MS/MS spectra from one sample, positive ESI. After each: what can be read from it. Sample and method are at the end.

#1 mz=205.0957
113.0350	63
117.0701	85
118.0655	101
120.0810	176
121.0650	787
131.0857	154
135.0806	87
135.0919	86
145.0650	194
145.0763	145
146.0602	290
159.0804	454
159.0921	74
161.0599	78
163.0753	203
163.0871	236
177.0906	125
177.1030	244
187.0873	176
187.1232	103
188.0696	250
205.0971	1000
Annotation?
Mass differences fit NH3 to 188.0696. Fragments with one fitting formula: 159.0921 C10H11N2+, 159.0804 C11H11O+, 145.0763 C9H9N2+, 135.0919 C8H11N2+, 135.0806 C9H11O+, 131.0857 C10H11+, 121.0650 C8H9O+, 120.0810 C8H10N+, 118.0655 C8H8N+, 117.0701 C9H9+, 113.0350 C4H5N2O2+. Possible markers: 120.0810 (phenylalanine immonium). No confident formula. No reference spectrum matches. RT = 7.8 min

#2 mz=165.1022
70.0658	196 "C4H8N+"
80.0501	163 "C5H6N+"
82.0657	139 "C5H8N+"
83.0609	401 "C4H7N2+"
84.0449	198 "C4H6NO+"
85.0402	198 "C3H5N2O+"
93.0703	119 "C7H9+"
96.0448	418 "C5H6NO+"
97.0401	348 "C4H5N2O+"
105.0451	145 "C6H5N2+"
107.0859	236 "C8H11+"
108.0811	454 "C7H10N+"
121.0762	172 "C7H9N2+"
121.0844	206
122.0794	123
123.0554	145 "C6H7N2O+"
124.0395	828
125.0710	974 "C6H9N2O+"
136.0631	108 "C7H8N2O+•"
137.0709	179 "C7H9N2O+"
139.0865	651 "C7H11N2O+"
149.0708	1000 "C8H9N2O+"
What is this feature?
Best ion formula, uncertain: C9H13N2O+. (p = 0.79). RT = 7.7 min

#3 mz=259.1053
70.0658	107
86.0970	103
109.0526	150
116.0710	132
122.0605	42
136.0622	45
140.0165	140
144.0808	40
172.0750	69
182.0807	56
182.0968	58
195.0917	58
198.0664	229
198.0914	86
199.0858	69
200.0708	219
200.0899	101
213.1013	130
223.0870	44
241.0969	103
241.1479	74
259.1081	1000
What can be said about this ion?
Mass differences fit CH2O2 to 213.1013. Fragments with one fitting formula: 144.0808 C10H10N+, 136.0622 C5H6N5+, 122.0605 C7H8NO+, 116.0710 C5H10NO2+, 86.0970 C5H12N+. Possible markers: 136.0622 (protonated adenine), 86.0970 (leucine or isoleucine immonium). No confident formula. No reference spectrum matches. RT = 7.6 min

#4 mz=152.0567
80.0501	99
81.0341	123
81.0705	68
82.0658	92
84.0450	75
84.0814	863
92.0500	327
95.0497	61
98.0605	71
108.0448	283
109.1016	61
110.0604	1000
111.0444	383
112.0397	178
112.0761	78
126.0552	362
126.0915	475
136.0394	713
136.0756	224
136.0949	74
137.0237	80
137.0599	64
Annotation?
Best ion formula, uncertain: C5H6N5O+. The call may need more than this one scan. Much of the strong signal is not assigned to this ion. RT = 7.6 min

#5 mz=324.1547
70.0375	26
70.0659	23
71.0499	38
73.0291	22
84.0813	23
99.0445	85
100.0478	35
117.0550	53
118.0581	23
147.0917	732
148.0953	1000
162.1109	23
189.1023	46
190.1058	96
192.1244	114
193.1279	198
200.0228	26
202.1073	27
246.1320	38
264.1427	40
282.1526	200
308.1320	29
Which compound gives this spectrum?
Fragments with one fitting formula: 147.0917 C9H11N2+, 117.0550 C5H9O3+, 99.0445 C5H7O2+. No confident formula. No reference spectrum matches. RT = 7.6 min

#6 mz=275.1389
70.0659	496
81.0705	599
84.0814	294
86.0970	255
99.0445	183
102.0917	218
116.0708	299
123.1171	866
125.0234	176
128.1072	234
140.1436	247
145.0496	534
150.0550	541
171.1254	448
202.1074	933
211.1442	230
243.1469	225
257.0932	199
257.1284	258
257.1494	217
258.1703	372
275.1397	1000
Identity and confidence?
Mass differences fit H2O to 257.1284. Fragments with one fitting formula: 128.1072 C7H14NO+, 125.0234 C6H5O3+, 123.1171 C9H15+, 116.0708 C5H10NO2+, 102.0917 C5H12NO+, 99.0445 C5H7O2+, 86.0970 C5H12N+, 84.0814 C5H10N+. Possible markers: 86.0970 (leucine or isoleucine immonium), 84.0814 (lysine or pipecolate immonium). No confident formula. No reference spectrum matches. RT = 7.7 min

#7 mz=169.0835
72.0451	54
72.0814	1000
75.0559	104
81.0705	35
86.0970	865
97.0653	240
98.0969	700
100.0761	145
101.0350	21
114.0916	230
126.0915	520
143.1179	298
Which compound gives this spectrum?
Fragments with one fitting formula: 100.0761 C5H10NO+, 97.0653 C6H9O+. No confident formula. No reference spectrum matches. RT = 7.7 min

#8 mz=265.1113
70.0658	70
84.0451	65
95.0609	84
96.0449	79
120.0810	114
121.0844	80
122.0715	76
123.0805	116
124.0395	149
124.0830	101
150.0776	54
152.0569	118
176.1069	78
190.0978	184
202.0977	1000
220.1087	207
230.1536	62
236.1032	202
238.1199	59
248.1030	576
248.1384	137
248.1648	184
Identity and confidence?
Fragments with one fitting formula: 123.0805 C8H11O+, 122.0715 C6H8N3+, 120.0810 C8H10N+, 96.0449 C5H6NO+, 95.0609 C5H7N2+. No confident formula. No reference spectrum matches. RT = 7.6 min

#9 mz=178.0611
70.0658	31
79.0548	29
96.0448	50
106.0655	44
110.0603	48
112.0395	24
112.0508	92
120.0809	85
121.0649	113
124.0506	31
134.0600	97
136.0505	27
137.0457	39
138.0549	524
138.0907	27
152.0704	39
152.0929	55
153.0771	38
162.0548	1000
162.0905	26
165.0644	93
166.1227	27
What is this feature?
Fragments with one fitting formula: 134.0600 C8H8NO+, 121.0649 C8H9O+, 112.0508 C4H6N3O+, 96.0448 C5H6NO+. No confident formula. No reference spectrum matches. RT = 7.6 min

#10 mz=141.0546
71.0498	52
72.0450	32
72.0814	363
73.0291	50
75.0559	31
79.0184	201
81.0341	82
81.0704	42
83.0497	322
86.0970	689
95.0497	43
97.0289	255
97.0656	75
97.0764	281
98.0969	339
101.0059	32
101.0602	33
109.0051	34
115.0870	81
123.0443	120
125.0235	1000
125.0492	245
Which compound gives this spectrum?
Mass differences fit H2O to 123.0443. Fragments with one fitting formula: 125.0235 C6H5O3+, 123.0443 C7H7O2+, 97.0289 C5H5O2+, 83.0497 C5H7O+, 81.0341 C5H5O+, 79.0184 C5H3O+. No confident formula. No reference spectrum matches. RT = 7.7 min

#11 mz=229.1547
70.0658	423 "C4H8N+"
72.0815	908 "C4H10N+"
82.0657	152 "C5H8N+"
84.0813	222 "C5H10N+"
86.0970	232 "C5H12N+"
100.0509	117
100.0761	405 "C5H10NO+"
100.1125	114 "C6H14N+"
110.0967	55 "C7H12N+"
112.0760	89 "C6H10NO+"
114.0552	100 "C5H8NO2+"
116.0708	69 "C5H10NO2+"
126.1153	53
128.0708	82 "C6H10NO2+"
130.0500	92 "C5H8NO3+"
130.0863	71 "C6H12NO2+"
182.0839	692
183.0917	179
187.1082	155 "C8H15N2O3+"
211.0866	1000
212.1073	70
229.1543	242 "C11H21N2O3+ (precursor)"
Identity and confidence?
Best ion formula, uncertain: C11H21N2O3+. (p = 0.63). RT = 7.8 min

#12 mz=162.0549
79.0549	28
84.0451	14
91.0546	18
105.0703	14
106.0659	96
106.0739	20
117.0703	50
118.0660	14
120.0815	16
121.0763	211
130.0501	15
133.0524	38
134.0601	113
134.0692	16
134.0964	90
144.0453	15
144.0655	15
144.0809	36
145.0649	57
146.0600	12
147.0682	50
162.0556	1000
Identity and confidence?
Ion C9H8NO2+, likely [M+H]+ of C9H7NO2; structure open. RT = 7.8 min

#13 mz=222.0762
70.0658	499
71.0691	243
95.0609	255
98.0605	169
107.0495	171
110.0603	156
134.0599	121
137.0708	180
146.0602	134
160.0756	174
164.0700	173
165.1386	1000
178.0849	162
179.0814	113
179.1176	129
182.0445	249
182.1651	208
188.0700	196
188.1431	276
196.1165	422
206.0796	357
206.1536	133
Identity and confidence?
Best ion formula, uncertain: C11H12NO4+. The call may need more than this one scan. RT = 7.7 min

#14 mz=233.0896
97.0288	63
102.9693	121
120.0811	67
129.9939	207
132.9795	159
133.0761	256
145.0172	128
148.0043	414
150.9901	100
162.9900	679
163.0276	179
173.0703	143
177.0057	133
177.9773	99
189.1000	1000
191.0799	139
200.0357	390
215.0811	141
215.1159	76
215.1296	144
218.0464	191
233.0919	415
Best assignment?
Ion formula C10H14N2NaO3+; adduct and structure open. This ion alone may not settle the call. RT = 7.6 min

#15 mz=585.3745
81.0705	88 "C6H9+"
84.0814	181 "C5H10N+"
102.0918	1000 "C5H12NO+"
123.1170	149 "C9H15+"
128.1071	58 "C7H14NO+"
145.0495	146 "C6H9O4+"
184.1697	27
202.1074	349 "C9H16NO4+"
228.1228	22
284.1857	61 "C15H26NO4+"
302.1959	35
385.2693	25
485.3582	33
585.3748	672 "C30H53N2O9+ (precursor)"
Best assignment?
Best ion formula, uncertain: C30H53N2O9+. (p = 0.69). RT = 7.6 min.
Possible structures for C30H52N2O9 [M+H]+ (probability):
CC1(C)CC(OC(=O)CCC(=O)OC2CC(C)(C)N(CCOC(=O)CCC(=O)O)C(C)(C)C2)CC(C)(C)N1CCO (in silico): 0.10
not listed: 0.90

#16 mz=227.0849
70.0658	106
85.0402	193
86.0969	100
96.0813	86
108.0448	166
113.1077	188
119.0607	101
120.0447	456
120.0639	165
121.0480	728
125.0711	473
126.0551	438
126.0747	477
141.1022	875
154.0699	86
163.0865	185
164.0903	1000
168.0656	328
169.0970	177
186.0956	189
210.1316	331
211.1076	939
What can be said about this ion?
Fragments with one fitting formula: 169.0970 C8H13N2O2+, 163.0865 C9H11N2O+, 141.1022 C7H13N2O+, 126.0551 C6H8NO2+, 125.0711 C6H9N2O+, 119.0607 C7H7N2+, 113.1077 C6H13N2+, 108.0448 C6H6NO+, 96.0813 C6H10N+, 86.0969 C5H12N+, 85.0402 C3H5N2O+. No confident formula. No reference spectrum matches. RT = 7.7 min

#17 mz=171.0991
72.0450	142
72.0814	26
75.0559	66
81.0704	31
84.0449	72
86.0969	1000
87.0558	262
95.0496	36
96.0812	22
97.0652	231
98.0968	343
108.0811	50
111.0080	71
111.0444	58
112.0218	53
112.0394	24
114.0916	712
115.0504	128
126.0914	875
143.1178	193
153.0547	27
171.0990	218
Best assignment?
Fragments with one fitting formula: 126.0914 C7H12NO+, 115.0504 C4H7N2O2+, 114.0916 C6H12NO+, 111.0444 C6H7O2+, 98.0968 C6H12N+, 97.0652 C6H9O+. No confident formula. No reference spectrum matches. RT = 7.8 min

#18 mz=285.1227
81.0716	26
84.0825	25
123.1170	36
137.0711	28 "C7H9N2O+"
145.0496	38
165.0659	36 "C8H9N2O2+"
169.0760	212 "C11H9N2+"
195.0917	306 "C13H11N2+"
202.1073	50
205.0761	39 "C14H9N2+"
206.0838	85 "C14H10N2+•"
207.0921	160 "C14H11N2+"
207.1486	25
208.0994	39 "C14H12N2+•"
218.0837	45 "C15H10N2+•"
219.0917	139 "C15H11N2+"
221.1075	100 "C15H13N2+"
237.1025	22 "C15H13N2O+"
249.1021	73 "C16H13N2O+"
267.1127	349 "C16H15N2O2+"
267.1710	43
285.1231	1000 "C16H17N2O3+ (precursor)"
Best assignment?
Ion C16H17N2O3+, likely [M+H]+ of C16H16N2O3; structure open. (p = 0.75). RT = 7.8 min

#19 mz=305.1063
81.0453	93 "C4H5N2+"
81.0705	31 "C6H9+"
84.0813	33 "C5H10N+"
102.0918	27
122.0715	138 "C6H8N3+"
123.0793	88 "C6H9N3+•"
123.1170	38
124.0871	54 "C6H10N3+"
136.0618	25
138.0374	24
143.0943	41
145.0495	24
202.1076	43
204.0590	26
212.1058	49
216.0653	26
245.0855	723 "C12H13N4S+"
263.1025	82
277.1116	110 "C13H17N4OS+"
287.1028	37
287.1403	24
305.1072	1000 "C14H17N4O2S+ (precursor)"
Best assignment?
Best ion formula, uncertain: C14H17N4O2S+. (p = 0.82). RT = 7.6 min

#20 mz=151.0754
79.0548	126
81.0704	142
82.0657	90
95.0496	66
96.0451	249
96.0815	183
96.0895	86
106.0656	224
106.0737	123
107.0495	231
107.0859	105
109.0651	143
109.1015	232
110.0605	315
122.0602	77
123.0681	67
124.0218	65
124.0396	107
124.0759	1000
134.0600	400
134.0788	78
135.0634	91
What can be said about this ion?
Best ion formula, uncertain: C9H11O2+. Much of the strong signal is not assigned to this ion. RT = 7.7 min

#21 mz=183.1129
70.0658	105 "C4H8N+"
72.0815	98 "C4H10N+"
79.0549	53 "C6H7+"
81.0705	40
86.0970	1000 "C5H12N+"
96.0449	63 "C5H6NO+"
97.0481	40
97.0653	46 "C6H9O+"
98.0608	40 "C5H8NO+"
123.0555	85 "C6H7N2O+"
124.0401	108 "C6H6NO2+"
125.0232	77
125.0428	64
125.0596	78 "C7H9O2+"
125.1072	63 "C7H13N2+"
126.0270	54
126.0548	49 "C6H8NO2+"
126.0915	214 "C7H12NO+"
143.0537	71
157.1335	112
167.0696	79
167.0816	43 "C8H11N2O2+"
Best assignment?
Ion C9H15N2O2+, likely [M+H]+ of C9H14N2O2; structure open. (p = 0.82). RT = 7.7 min

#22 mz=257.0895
86.0970	202
96.0449	319 "C5H6NO+"
98.0606	216 "C5H8NO+"
99.0446	330 "C5H7O2+"
123.1171	262
126.0552	600 "C6H8NO2+"
138.0549	658 "C7H8NO2+"
152.0706	615 "C8H10NO2+"
168.0656	1000 "C8H10NO3+"
170.0813	980 "C8H12NO3+"
180.0655	232 "C9H10NO3+"
186.0764	200 "C9H11N2NaO+•"
194.1154	400
198.0764	740 "C10H11N2NaO+•"
199.0861	231 "C12H11N2O+"
210.0763	249 "C11H11N2NaO+•"
216.0868	613 "C10H13N2NaO2+•"
216.1131	198
230.1577	213
240.0625	309
240.0883	217 "C12H13N2NaO2+•"
240.1184	188
What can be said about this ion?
Ion C12H14N2NaO3+, likely [M+Na]+ of C12H14N2O3; structure open. This ion alone may not settle the call. (p = 0.73). RT = 7.8 min

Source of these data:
Species: Streptomyces sp. 11-1-2
Mass spectrometer: Q Exactive
Material: agar culture ethyl acetate extract
Strain: 11-1-2
Medium: yeast extract-malt extract-starch agar
Genotype: wild type
Time: 14 days
Title: Metabolomics of plant pathogen Streptomyces sp. 11-1-2
